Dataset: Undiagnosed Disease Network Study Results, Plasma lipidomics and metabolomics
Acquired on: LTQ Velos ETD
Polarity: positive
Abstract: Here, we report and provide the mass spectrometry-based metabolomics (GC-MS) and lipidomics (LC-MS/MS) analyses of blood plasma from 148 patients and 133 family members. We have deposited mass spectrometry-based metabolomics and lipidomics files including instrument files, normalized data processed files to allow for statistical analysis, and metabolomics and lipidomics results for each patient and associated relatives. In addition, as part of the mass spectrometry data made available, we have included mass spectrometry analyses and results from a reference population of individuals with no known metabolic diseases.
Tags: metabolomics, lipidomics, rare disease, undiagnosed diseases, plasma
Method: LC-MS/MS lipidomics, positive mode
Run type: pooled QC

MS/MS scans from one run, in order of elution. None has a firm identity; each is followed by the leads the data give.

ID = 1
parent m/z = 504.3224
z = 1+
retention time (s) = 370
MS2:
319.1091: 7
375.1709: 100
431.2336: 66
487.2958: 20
Ion formula probably C29H47NO4P+. Estimated probability 0.59.
Possible structures for C29H43O4P [M+NH4]+ (probability): CC(C)(C)c1cc2c(c(C(C)(C)C)c1)OP(=O)(O)Oc1c(cc(C(C)(C)C)cc1C(C)(C)C)C2, p=0.47 | something else, p=0.53
Peak assignments: 319.1091: C17H20O4P+ | 375.1709: C21H28O4P+ | 431.2336: C25H36O4P+ | 487.2958: C29H44O4P+

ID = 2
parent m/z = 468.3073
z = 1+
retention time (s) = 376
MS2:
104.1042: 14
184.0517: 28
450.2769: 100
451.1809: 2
Composition C22H47NO7P+; not identified further. A better scan would help confirm this.

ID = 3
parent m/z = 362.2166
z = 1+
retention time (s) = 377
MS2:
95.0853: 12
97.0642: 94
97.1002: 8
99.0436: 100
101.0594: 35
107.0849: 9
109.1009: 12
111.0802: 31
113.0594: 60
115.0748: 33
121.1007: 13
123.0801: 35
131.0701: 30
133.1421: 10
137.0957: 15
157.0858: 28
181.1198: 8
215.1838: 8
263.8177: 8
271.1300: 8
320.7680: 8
C17H32NO7+; most likely C17H28O7 as [M+NH4]+. No structure assigned. Estimated probability 0.79.
Peak assignments: 95.0853: C7H11+ | 97.0642: C6H9O+ | 97.1002: C7H13+ | 99.0436: C5H7O2+ | 101.0594: C5H9O2+ | 107.0849: C8H11+ | 109.1009: C8H13+ | 111.0802: C7H11O+ | 113.0594: C6H9O2+ | 115.0748: C6H11O2+ | 121.1007: C9H13+ | 123.0801: C8H11O+ | 131.0701: C6H11O3+ | 137.0957: C9H13O+ | 157.0858: C8H13O3+

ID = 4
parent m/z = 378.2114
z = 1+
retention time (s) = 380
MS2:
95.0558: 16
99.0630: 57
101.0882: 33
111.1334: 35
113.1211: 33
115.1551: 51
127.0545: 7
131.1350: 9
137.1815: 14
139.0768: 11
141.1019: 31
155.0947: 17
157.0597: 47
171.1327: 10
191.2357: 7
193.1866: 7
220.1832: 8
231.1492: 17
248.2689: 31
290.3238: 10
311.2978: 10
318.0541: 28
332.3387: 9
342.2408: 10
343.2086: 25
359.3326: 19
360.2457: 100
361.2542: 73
Low-mass fragments fit 141.1019 C7H13N2O+, 127.0545 C10H7+.

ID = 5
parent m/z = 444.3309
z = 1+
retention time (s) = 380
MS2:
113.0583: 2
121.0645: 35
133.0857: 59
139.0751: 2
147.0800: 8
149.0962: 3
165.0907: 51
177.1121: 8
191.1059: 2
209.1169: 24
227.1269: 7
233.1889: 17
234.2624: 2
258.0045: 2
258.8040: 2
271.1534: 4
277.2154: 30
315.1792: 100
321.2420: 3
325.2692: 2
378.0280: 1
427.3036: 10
[M+NH4]+ of C24H42O6, probably CC(C)(C)CC(C)(C)c1ccc(OCCOCCOCCOCCOCCO)cc1. Likely class: Benzene and substituted derivatives. Estimated probability 0.71.
Possible structures for C24H42O6 [M+NH4]+ (probability): CC(C)(C)CC(C)(C)c1ccc(OCCOCCOCCOCCOCCO)cc1, p=0.71 | CCCCCC(C)(C)c1ccc(OCCOCCOCCOCCOCCO)cc1, p=0.04 | something else, p=0.25
Peak assignments: 121.0645: C8H9O+ | 147.0800: C10H11O+ | 165.0907: C10H13O2+ | 209.1169: C12H17O3+ | 227.1269: C12H19O4+ | 233.1889: C16H25O+ (piece *CCOc1ccc(C(C)(C)CC(C)(C)C)cc1) | 271.1534: C14H23O5+ | 315.1792: C16H27O6+ (piece *c1ccc(OCCOCCOCCOCCOCCO)cc1) | 427.3036: C24H43O6+

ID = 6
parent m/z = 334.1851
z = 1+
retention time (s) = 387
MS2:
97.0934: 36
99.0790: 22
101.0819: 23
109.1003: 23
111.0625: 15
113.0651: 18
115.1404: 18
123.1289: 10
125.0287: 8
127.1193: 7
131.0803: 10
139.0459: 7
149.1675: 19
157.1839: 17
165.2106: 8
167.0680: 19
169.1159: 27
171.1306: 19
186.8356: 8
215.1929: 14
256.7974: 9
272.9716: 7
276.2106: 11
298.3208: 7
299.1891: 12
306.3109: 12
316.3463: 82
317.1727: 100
Composition C15H28NO7+; not identified further. A better scan would help confirm this.

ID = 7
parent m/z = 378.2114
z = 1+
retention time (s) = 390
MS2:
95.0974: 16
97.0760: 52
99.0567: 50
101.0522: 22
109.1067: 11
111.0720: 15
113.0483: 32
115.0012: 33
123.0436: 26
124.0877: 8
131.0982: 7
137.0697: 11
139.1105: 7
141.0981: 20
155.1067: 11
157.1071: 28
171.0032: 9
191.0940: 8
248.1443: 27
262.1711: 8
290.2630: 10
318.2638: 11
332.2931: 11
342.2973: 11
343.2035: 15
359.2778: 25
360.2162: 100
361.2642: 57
Low-mass fragments fit 155.1067 C9H15O2+, 123.0436 C7H7O2+, 97.0760 C5H9N2+.

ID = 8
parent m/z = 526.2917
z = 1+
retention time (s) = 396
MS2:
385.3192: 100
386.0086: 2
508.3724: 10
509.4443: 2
Composition C27H45NO7P+; not identified further. A better scan would help confirm this.
